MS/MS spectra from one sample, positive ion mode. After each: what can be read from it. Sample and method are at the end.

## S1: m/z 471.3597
83.0870 [14%] C6H11+
109.1031 [19%] C8H13+
133.1048 [15%]
161.1357 [21%]
221.1563 [15%] C14H21O2+
261.1122 [14%]
337.1103 [16%]
341.2891 [17%]
351.3101 [15%]
369.3245 [47%]
383.3402 [25%]
384.3435 [15%]
393.3293 [14%] C27H41N2+ (C2H6O3 lost)
411.3350 [100%] C27H43N2O+ (C2H4O2 lost)
412.3370 [45%]
437.3453 [18%]
453.3379 [25%]
454.3514 [15%]
-> Ion formula probably C29H47N2O3+. A better scan would help confirm this. Retention time: 8.0 min.

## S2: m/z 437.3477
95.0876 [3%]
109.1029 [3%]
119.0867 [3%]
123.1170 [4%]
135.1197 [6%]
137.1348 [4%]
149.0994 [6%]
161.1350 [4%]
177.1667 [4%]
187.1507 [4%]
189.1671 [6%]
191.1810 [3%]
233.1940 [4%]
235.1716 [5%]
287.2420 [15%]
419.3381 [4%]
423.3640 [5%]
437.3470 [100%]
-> Precursor loses H2O to 419.3381. Small ions: 109.1029 C8H13+, 95.0876 C7H11+. Retention time: 8.9 min.

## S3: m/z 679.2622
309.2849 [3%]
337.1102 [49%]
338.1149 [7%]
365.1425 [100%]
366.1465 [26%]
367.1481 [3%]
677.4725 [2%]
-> Formula candidates: C33H43O15+, score 0.37. Retention time: 8.5 min.

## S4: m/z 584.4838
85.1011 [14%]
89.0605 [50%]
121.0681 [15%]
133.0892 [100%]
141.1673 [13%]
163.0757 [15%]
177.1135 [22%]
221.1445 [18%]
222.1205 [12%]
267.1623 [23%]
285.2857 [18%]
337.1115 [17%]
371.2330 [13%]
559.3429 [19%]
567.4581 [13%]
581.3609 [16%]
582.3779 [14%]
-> Precursor loses NH3 to 567.4581. Small ions: 89.0605 C4H9O2+, 85.1011 C6H13+. Retention time: 8.1 min.

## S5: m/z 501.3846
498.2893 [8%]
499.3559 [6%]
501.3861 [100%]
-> Ion formula probably C32H51O4+. The selected precursor is its M+2 isotope peak. Retention time: 8.2 min.

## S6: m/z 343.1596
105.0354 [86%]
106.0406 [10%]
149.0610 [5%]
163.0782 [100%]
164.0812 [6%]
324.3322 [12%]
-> Formula candidates: C18H23N4OS+, score 0.36. Retention time: 8.5 min.

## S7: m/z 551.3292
299.0642 [5%]
337.1089 [9%]
338.1156 [7%] C20H17FNO3+
355.0819 [7%]
451.2652 [9%]
477.2488 [9%] C30H34FO4+ (C3H10N2 lost)
478.2542 [4%]
519.3140 [7%]
548.4054 [5%]
549.3144 [8%]
549.3936 [12%]
551.3288 [100%] C33H44FN2O4+ precursor
-> Ion C33H44FN2O4+, likely [M+H]+ of C33H43FN2O4; structure open. A better scan would help confirm this. Retention time: 8.5 min.
Possible structures for C33H43FN2O4 [M+H]+ (probability): Cc1nc2c(cc(C3CCC(C)(C)CC3)n2C)c(-c2cc(F)c3c(c2C)CCCO3)c1C(OC(C)(C)C)C(=O)O: 27% | none of these: 73%

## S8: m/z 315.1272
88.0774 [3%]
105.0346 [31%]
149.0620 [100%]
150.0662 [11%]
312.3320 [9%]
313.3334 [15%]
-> Ion formula probably C18H19O5+. Much of the strong signal is not assigned to this ion. Retention time: 8.9 min.

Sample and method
Source: Homo sapiens
MS platform: maXis
Preparation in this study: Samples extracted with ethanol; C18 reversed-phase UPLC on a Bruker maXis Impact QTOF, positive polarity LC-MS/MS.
Sample: material: oral cavity swab; method: C18 RP-UPLC maXis Impact positive mode; clinical group: healthy late preterm infant
Repository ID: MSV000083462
